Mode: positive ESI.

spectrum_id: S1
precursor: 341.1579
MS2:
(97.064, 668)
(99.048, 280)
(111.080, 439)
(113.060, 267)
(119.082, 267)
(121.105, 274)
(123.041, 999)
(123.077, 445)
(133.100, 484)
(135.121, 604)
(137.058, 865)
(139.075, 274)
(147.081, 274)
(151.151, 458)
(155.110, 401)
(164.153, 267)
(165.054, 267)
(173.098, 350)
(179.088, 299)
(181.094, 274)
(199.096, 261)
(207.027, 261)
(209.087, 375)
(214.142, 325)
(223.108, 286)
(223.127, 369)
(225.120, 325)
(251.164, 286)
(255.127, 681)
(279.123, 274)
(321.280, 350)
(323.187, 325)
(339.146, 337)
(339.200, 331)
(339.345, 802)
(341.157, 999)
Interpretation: Best ion formula, uncertain: C16H22N4NaO3+. Another ion of the same compound would help confirm this. Estimated probability 0.61. tR 554 s.
Assigned peaks: 97.064 C6H9O+ | 111.080 C7H11O+ | 113.060 C6H9O2+ | 119.082 C4H11N2O2+ | 133.100 C10H13+ | 137.058 C6H10NaO2+ | 139.075 C6H9N3O+• | 147.081 C10H11O+ (C6H11N4NaO2 lost) | 165.054 C7H7N3O2+• | 181.094 C7H14N2NaO2+ (C9H8N2O lost) | 199.096 C9H12N4Na+ (C7H10O3 lost) | 223.108 C11H15N2O3+ (C5H7N2Na lost) | 225.120 C9H18N2NaO3+ (C7H4N2 lost) | 251.164 C13H21N3O2+• | 279.123 C14H16N4NaO+ (C2H6O2 lost) | 341.157 precursor

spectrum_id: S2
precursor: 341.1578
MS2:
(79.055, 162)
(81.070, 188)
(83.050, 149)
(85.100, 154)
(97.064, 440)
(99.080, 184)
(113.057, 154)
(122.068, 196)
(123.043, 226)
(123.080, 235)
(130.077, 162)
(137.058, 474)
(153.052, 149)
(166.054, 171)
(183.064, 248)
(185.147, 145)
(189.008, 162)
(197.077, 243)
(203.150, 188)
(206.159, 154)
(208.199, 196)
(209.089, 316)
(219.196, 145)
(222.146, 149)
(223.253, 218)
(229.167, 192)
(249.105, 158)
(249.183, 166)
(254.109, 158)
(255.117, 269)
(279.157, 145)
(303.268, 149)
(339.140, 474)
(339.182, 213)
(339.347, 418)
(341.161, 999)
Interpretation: Best ion formula, uncertain: C16H22N4NaO3+. Another ion of the same compound would help confirm this. tR 539 s.

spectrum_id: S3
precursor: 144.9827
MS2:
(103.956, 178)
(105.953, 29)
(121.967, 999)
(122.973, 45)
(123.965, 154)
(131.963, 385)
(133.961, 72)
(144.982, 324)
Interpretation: Likely inorganic or metal-containing ion. A better scan would help confirm this. Estimated probability 0.75. tR 558 s.

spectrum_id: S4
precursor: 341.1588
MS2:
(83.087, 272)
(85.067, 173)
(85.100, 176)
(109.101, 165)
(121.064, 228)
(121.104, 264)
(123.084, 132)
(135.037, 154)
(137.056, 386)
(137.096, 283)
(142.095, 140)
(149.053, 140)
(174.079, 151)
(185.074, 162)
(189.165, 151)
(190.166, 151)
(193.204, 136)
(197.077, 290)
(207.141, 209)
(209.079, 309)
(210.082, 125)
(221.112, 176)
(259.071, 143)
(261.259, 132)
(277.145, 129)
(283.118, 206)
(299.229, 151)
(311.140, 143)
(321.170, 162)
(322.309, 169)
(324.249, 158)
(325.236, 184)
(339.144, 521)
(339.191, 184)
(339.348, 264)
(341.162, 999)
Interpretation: Best ion formula, uncertain: C16H22N4NaO3+. Another ion of the same compound would help confirm this. tR 540 s.

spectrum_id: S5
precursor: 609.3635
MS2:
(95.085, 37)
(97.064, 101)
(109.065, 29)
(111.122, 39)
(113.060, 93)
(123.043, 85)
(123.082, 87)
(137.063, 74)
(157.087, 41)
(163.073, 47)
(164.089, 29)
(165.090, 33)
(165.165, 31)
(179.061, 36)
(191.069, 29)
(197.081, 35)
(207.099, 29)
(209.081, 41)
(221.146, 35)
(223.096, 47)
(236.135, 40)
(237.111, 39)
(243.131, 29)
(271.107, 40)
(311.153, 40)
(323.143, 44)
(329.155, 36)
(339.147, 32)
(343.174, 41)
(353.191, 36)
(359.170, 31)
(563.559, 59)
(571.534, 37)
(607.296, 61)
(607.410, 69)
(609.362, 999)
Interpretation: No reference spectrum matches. No formula scored well. Fragments with one fitting formula: 165.165 C12H21+, 157.087 C8H13O3+. tR 557 s.

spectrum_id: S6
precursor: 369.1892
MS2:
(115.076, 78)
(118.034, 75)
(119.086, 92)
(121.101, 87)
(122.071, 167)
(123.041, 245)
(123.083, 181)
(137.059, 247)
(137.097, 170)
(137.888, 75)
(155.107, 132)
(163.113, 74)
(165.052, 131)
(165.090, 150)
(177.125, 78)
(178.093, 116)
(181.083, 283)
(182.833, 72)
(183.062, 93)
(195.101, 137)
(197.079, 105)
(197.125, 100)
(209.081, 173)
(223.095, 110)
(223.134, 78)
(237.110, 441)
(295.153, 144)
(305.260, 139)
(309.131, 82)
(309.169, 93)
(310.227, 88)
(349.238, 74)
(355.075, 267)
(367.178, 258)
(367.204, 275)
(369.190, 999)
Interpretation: Best ion formula, uncertain: C19H29O7+. A better scan would help confirm this. tR 558 s.

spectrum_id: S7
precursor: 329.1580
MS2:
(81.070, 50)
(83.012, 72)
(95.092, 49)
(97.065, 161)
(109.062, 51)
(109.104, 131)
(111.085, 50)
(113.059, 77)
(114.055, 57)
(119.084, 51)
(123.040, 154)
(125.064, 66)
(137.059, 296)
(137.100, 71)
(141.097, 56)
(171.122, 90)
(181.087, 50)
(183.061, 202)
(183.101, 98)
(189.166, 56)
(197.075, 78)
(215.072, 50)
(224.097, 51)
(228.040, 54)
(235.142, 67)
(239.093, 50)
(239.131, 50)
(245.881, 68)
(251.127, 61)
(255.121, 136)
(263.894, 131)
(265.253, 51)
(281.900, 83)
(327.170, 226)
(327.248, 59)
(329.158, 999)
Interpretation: Best ion formula, uncertain: C14H26NaO7+. Another ion of the same compound would help confirm this. tR 553 s.

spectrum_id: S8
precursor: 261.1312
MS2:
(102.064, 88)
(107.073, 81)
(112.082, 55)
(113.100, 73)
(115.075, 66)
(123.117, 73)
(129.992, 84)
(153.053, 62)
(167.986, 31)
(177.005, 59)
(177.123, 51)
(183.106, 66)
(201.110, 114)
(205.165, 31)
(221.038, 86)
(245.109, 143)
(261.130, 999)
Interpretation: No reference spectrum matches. No formula scored well. Mass differences fit C2H4O2 to 201.110. Fragments with one fitting formula: 123.117 C9H15+. tR 545 s.

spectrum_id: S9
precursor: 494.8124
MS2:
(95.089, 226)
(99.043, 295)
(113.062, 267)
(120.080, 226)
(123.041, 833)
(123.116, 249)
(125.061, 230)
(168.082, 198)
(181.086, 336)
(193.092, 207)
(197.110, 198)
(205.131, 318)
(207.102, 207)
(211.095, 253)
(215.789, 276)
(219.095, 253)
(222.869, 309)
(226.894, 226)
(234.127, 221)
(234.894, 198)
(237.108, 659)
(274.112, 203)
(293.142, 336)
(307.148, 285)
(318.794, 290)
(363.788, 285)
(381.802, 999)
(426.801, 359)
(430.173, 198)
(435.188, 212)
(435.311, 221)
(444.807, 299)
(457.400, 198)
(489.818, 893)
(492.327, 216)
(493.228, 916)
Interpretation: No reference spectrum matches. No formula scored well. Fragments with one fitting formula: 125.061 C7H9O2+, 123.116 C9H15+, 120.080 C8H10N+. tR 552 s.

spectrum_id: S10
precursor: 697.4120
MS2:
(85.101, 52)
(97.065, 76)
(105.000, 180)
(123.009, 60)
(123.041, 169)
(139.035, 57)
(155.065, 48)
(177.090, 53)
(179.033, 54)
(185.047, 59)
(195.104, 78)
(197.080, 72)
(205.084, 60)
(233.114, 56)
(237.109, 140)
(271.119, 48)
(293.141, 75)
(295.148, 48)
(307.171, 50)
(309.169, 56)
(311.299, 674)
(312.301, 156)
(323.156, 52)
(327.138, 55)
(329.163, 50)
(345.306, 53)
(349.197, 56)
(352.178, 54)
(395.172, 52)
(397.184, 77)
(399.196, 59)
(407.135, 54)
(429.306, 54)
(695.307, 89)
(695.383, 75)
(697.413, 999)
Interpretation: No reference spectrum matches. No formula scored well. Fragments with one fitting formula: 97.065 C6H9O+, 85.101 C6H13+. tR 540 s.

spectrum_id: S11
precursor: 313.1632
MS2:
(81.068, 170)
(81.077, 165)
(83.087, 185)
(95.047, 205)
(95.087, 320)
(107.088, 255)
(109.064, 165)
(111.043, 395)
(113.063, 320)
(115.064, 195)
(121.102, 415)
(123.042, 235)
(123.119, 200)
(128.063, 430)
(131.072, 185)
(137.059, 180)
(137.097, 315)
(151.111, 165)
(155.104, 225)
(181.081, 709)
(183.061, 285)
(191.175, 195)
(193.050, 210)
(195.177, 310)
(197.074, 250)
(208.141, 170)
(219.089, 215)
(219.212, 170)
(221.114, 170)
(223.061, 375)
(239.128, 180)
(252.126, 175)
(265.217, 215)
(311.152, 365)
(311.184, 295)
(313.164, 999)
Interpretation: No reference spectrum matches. No formula scored well. Mass differences fit C6H10O5 to 151.111. Fragments with one fitting formula: 137.097 C9H13O+, 95.087 C7H11+. tR 556 s.

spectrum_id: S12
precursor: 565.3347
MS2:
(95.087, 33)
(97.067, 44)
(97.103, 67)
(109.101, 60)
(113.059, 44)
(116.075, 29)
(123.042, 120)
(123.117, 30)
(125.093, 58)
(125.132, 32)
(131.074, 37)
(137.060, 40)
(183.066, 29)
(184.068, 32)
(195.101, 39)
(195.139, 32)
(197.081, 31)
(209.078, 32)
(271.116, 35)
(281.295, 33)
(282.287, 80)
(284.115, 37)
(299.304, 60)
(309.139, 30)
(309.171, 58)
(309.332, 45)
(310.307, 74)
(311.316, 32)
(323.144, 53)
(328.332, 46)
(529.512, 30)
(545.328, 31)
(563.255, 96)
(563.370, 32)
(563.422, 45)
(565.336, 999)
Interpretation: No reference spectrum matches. No formula scored well. Mass differences fit HF to 545.328. Fragments with one fitting formula: 125.132 C9H17+, 123.117 C9H15+, 109.101 C8H13+. tR 554 s.

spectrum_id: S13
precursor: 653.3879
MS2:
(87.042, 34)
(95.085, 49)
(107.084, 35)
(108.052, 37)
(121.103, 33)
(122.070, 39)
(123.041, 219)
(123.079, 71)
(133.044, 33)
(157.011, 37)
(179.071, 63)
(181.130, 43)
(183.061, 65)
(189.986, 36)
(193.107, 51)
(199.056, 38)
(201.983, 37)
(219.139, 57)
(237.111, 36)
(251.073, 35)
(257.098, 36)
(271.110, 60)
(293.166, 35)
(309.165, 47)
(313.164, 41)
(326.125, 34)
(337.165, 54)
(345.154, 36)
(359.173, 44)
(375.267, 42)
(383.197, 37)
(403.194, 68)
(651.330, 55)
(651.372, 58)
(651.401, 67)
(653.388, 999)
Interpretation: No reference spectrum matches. No formula scored well. Fragments with one fitting formula: 95.085 C7H11+. tR 551 s.

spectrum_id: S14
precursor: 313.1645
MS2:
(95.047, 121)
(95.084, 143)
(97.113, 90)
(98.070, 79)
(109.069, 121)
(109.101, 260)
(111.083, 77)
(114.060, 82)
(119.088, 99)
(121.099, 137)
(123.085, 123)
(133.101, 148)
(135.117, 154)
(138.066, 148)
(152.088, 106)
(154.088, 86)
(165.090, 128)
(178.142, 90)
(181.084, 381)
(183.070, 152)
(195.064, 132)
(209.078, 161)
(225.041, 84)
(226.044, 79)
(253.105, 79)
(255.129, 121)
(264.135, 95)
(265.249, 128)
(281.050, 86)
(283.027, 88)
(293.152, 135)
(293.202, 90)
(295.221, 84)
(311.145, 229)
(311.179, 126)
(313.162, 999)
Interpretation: Best ion formula, uncertain: C14H26NaO6+. The call may need more than this one scan. tR 542 s.

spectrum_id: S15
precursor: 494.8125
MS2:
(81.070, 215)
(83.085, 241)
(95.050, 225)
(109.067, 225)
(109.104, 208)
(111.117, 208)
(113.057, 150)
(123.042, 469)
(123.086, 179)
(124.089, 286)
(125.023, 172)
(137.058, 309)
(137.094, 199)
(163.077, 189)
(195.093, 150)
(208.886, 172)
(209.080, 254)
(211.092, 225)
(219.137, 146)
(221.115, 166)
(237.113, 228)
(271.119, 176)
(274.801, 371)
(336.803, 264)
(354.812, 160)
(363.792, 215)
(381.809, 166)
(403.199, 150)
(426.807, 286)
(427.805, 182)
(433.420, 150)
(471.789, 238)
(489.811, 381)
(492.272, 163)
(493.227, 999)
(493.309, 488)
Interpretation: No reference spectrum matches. No formula scored well. Fragments with one fitting formula: 111.117 C8H15+, 83.085 C6H11+, 81.070 C6H9+. tR 558 s.

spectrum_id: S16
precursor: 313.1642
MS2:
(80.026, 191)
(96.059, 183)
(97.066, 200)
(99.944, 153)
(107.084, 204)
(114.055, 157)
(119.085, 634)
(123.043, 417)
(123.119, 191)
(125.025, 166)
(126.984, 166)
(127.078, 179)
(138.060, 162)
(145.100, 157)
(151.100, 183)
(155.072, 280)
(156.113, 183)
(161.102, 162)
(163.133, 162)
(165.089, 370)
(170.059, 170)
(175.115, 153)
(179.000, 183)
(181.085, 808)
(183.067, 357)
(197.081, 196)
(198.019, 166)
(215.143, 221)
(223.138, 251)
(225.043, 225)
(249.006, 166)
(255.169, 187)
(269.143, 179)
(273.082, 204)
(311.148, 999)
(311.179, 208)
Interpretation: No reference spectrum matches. No formula scored well. Fragments with one fitting formula: 163.133 C8H19O3+, 156.113 C7H14N3O+, 119.085 C9H11+, 114.055 C5H8NO2+, 97.066 C6H9O+. tR 555 s.

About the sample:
Instrument: maXis
Run type: blank
Method: maXis
Study: UCSF E lenta cultures of 30 isolates
Tags: culture
Repository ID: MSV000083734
